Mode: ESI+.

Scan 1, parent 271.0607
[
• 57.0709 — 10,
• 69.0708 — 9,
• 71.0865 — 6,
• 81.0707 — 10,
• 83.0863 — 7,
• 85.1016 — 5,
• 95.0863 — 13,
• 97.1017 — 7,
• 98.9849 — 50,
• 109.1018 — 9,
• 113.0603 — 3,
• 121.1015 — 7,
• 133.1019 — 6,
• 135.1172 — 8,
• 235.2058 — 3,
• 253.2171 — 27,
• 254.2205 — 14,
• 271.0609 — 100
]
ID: Ion formula probably C15H11O5+. Possibly formed in the source. Observed at 1006 s.

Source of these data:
Organism or sample type: Mus musculus
Acquired on: Q-Exactive
Study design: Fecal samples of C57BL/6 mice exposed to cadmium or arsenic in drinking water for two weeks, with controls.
Run details: strain: C57BL/6; method: nanoLC Q-Exactive positive DDA; medium: drinking water; time: 2 weeks exposure; material: feces
Project: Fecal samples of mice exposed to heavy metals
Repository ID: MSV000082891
